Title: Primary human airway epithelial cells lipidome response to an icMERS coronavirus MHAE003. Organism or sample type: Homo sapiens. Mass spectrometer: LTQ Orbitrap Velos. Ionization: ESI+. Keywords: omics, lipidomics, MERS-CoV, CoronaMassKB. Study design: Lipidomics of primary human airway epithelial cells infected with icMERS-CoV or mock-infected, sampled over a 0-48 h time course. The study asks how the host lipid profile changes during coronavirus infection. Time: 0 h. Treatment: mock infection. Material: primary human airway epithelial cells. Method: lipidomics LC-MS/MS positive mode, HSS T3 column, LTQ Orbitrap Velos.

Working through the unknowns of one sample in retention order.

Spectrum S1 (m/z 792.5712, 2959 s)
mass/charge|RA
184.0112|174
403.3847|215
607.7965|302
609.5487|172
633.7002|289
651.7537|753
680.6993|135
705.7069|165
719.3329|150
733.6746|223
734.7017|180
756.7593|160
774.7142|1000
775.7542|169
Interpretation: Best ion formula, uncertain: C42H83NO10P+. Much of the strong signal is not assigned to this ion.

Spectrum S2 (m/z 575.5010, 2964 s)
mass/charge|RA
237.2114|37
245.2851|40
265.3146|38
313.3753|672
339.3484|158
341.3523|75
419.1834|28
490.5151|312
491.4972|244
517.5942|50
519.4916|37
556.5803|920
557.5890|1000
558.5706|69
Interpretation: Best ion formula, uncertain: C37H67O4+. This scan alone may not settle the call. Much of the strong signal is not assigned to this ion.

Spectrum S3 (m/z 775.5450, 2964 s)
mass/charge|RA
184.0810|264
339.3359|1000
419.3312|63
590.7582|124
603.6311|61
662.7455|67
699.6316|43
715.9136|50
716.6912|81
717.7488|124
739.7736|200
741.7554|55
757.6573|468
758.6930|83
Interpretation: Best ion formula, uncertain: C42H80O10P+. This scan alone may not settle the call. Much of the strong signal is not assigned to this ion.

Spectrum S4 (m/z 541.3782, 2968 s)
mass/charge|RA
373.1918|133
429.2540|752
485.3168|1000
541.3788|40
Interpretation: Best ion formula, uncertain: C34H54O3P+.
Peaks: 373.1918 C22H30O3P+ loss of C12H24 | 429.2540 C26H38O3P+ loss of C8H16 | 485.3168 C30H46O3P+ loss of C4H8 | 541.3788 C34H54O3P+ precursor

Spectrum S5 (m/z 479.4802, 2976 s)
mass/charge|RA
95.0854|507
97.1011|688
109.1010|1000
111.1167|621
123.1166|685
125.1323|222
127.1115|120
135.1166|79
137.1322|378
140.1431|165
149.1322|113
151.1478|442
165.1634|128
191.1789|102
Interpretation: Low-mass fragments fit 165.1634 C12H21+, 151.1478 C11H19+, 149.1322 C11H17+, 140.1431 C9H18N+, 137.1322 C10H17+, 135.1166 C10H15+, 125.1323 C9H17+, 123.1166 C9H15+, 111.1167 C8H15+, 109.1010 C8H13+, 97.1011 C7H13+, 95.0854 C7H11+.

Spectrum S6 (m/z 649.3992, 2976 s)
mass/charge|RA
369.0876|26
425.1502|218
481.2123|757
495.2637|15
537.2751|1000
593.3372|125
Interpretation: Precursor loses C4H8 to 593.3372. Tentative formulas, best first: C40H58O5P+ (score 0.18, explains 100%).

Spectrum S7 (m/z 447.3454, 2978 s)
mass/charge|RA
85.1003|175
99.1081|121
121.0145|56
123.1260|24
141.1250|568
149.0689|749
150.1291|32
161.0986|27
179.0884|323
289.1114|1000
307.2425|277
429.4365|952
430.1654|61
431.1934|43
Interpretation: Best ion formula, uncertain: C28H47O4+. This scan alone may not settle the call. Much of the strong signal is not assigned to this ion.

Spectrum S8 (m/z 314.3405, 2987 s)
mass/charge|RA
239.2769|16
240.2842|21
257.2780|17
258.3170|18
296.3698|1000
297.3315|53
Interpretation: Best ion formula, uncertain: C20H44NO+. This scan alone may not settle the call. Much of the strong signal is not assigned to this ion.

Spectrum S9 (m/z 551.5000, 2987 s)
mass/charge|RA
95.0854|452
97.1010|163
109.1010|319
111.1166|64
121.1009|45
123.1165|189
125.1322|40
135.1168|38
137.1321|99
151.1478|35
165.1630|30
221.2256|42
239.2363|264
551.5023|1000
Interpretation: Ion formula C35H67O4+; adduct and structure open. Likely class: Glycerolipids. This scan alone may not settle the call.
Peaks: 95.0854 C7H11+ | 97.1010 C7H13+ | 109.1010 C8H13+ | 111.1166 C8H15+ | 121.1009 C9H13+ | 123.1165 C9H15+ | 125.1322 C9H17+ | 135.1168 C10H15+ | 137.1321 C10H17+ | 151.1478 C11H19+ | 165.1630 C12H21+ | 221.2256 C16H29+ | 239.2363 C16H31O+ | 551.5023 C35H67O4+ precursor

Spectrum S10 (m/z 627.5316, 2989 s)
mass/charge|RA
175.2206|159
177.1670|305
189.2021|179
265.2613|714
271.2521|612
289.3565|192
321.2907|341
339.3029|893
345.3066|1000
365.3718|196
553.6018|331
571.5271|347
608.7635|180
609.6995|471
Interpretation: Best ion formula, uncertain: C41H71O4+. Much of the strong signal is not assigned to this ion.

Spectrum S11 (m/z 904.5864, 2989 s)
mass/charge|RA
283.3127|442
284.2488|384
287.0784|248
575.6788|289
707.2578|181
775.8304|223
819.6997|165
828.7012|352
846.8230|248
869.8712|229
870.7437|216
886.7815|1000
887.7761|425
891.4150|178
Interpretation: Best ion formula, uncertain: C47H87NO13P+. Much of the strong signal is not assigned to this ion.

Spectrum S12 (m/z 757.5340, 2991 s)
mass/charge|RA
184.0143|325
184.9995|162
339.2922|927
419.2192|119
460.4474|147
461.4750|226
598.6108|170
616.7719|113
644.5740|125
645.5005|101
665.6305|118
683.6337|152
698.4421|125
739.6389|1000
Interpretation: Best ion formula, uncertain: C42H78O9P+.

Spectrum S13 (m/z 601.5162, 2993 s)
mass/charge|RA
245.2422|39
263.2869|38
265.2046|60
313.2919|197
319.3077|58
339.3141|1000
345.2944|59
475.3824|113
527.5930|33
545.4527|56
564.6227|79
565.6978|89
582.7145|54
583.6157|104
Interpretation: Best ion formula, uncertain: C39H69O4+. Much of the strong signal is not assigned to this ion.

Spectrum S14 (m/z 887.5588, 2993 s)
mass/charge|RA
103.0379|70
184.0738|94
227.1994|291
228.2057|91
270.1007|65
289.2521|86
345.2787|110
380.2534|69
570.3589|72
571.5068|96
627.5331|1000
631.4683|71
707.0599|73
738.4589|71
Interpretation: Likely the lipid PI 38:4 (C47H83O13P, [M+H]+).
Peaks: 103.0379 C4H7O3+ | 227.1994 C14H27O2+ | 289.2521 C20H33O+ | 345.2787 C23H37O2+ | 571.5068 C38H67O3+ | 627.5331 C41H71O4+ | 631.4683 C35H68O7P+

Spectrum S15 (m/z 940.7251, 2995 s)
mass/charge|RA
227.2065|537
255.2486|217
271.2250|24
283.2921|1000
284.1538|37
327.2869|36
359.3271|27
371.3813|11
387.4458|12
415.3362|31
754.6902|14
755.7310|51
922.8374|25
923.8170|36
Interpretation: Ion formula C50H102NO14+; adduct and structure open. This scan alone may not settle the call. Much of the strong signal is not assigned to this ion.

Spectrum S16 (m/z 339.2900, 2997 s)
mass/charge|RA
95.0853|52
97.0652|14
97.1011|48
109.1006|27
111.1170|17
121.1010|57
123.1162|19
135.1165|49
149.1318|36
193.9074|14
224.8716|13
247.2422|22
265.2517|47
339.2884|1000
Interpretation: Likely formula C21H40O4 ([M+H-H2O]+, ion C21H39O3+).
Peaks: 95.0853 C7H11+ | 97.0652 C6H9O+ | 97.1011 C7H13+ | 109.1006 C8H13+ | 111.1170 C8H15+ | 121.1010 C9H13+ | 123.1162 C9H15+ | 135.1165 C10H15+ | 149.1318 C11H17+ loss of C10H22O3 | 247.2422 C18H31+ loss of C3H8O3 | 265.2517 C18H33O+ loss of C3H6O2 | 339.2884 C21H39O3+ precursor

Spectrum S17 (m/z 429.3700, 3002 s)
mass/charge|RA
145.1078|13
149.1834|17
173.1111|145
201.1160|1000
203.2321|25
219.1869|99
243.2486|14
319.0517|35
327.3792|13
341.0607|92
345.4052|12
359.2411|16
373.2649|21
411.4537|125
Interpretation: Best ion formula, uncertain: C29H49O2+. This scan alone may not settle the call. Much of the strong signal is not assigned to this ion.

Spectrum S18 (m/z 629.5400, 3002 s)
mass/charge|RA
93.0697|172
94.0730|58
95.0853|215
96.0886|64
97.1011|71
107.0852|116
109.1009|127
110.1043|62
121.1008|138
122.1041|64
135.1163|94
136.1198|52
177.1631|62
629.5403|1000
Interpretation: Low-mass fragments fit 135.1163 C10H15+, 121.1008 C9H13+, 109.1009 C8H13+, 107.0852 C8H11+, 97.1011 C7H13+, 95.0853 C7H11+, 93.0697 C7H9+.

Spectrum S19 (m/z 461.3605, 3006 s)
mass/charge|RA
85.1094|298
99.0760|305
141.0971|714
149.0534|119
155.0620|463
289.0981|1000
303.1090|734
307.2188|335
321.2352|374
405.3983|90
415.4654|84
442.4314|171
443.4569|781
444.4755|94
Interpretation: Ion formula C29H49O4+; adduct and structure open. This scan alone may not settle the call. Much of the strong signal is not assigned to this ion.

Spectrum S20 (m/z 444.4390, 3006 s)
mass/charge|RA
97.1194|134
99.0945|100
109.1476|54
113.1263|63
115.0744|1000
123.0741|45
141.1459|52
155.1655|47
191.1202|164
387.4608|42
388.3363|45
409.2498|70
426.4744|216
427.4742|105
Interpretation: Likely formula C27H54O3 ([M+NH4]+, ion C27H58NO3+).
Peaks: 115.0744 C6H11O2+
Structure candidates for C27H54O3 [M+NH4]+, most likely first: 7-hydroxyheptacosanoic acid, CCCCCCCCCCCCCCCCCCCCC(O)CCCCCC(=O)O (10%) | decyl 8-hydroxyheptadecanoate, CCCCCCCCCCOC(=O)CCCCCCC(O)CCCCCCCCC (8%) | pentadecyl 7-hydroxydodecanoate, CCCCCCCCCCCCCCCOC(=O)CCCCCC(O)CCCCC (8%) | octyl 10-hydroxy-9-methyloctadecanoate, CCCCCCCCOC(=O)CCCCCCCC(C)C(O)CCCCCCCC (7%) | undecyl 12-hydroxyhexadecanoate, CCCCCCCCCCCOC(=O)CCCCCCCCCCC(O)CCCC (4%) | something else (63%)

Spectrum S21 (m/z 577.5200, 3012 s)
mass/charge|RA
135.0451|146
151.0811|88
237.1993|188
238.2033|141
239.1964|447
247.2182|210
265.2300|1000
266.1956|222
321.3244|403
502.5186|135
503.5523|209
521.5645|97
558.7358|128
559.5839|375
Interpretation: Ion formula C37H69O4+; adduct and structure open. This scan alone may not settle the call. Much of the strong signal is not assigned to this ion.

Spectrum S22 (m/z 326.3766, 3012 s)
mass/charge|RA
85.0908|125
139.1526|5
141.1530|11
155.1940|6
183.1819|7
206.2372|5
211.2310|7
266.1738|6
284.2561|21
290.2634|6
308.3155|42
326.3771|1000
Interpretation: Best ion formula, uncertain: C22H48N+.

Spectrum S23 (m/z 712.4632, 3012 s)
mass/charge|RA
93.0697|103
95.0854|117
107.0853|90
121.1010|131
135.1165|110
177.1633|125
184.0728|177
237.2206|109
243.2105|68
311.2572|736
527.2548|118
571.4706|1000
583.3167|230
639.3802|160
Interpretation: Low-mass fragments fit 135.1165 C10H15+, 121.1010 C9H13+, 107.0853 C8H11+, 95.0854 C7H11+, 93.0697 C7H9+.

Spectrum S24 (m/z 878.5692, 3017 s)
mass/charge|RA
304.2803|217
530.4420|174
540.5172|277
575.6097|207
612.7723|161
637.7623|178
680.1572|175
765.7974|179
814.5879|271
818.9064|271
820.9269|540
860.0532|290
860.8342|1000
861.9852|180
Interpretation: Best ion formula, uncertain: C45H85NO13P+. This ion alone may not settle the call. Much of the strong signal is not assigned to this ion.

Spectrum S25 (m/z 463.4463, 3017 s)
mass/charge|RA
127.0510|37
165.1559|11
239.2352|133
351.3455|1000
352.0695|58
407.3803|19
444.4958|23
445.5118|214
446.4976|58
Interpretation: Likely formula C27H54N6 ([M+H]+, ion C27H55N6+). Likely class: Triazines. This scan alone may not settle the call.
Peaks: 351.3455 C21H43N4+ loss of C6H12N2
Structure candidates for C27H54N6 [M+H]+, most likely first: CC(C)(C)CC(C)(C)Nc1nc(NC(C)(C)CC(C)(C)C)nc(NC(C)(C)CC(C)(C)C)n1 (17%) | CCCCCC(C)(C)Nc1nc(NC(C)(C)CCCCC)nc(NC(C)(C)CCCCC)n1 (6%) | CCCCC(CC)CNc1nc(NCC(CC)CCCC)nc(NCC(CC)CCCC)n1 (5%) | CCCCCC(C)(C)Nc1nc(N)nc(N(C(C)(C)CCCCC)C(C)(C)CCCCC)n1 (5%) | something else (67%)

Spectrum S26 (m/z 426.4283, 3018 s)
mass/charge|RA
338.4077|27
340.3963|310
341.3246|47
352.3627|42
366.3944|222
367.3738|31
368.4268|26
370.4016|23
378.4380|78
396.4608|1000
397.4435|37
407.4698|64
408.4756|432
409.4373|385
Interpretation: Ion formula C27H56NO2+; adduct and structure open. This scan alone may not settle the call. Much of the strong signal is not assigned to this ion.

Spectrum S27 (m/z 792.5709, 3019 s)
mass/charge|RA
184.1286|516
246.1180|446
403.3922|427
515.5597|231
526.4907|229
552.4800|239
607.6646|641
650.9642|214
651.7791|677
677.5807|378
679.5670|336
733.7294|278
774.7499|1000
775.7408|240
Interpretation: Best ion formula, uncertain: C42H83NO10P+. Much of the strong signal is not assigned to this ion.

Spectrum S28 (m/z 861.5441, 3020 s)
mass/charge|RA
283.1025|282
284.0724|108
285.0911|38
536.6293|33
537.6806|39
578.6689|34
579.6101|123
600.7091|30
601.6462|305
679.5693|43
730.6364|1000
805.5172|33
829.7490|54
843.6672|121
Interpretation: Best ion formula, uncertain: C45H82O13P+. This ion alone may not settle the call. Much of the strong signal is not assigned to this ion.

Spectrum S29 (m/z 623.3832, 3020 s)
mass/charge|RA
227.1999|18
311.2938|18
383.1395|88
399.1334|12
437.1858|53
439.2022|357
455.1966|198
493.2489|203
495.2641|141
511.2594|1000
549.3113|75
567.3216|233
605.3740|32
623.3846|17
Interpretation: Precursor loses C4H8 to 567.3216. Tentative formulas, best first: C38H56O5P+ (score 0.35, explains 100%).
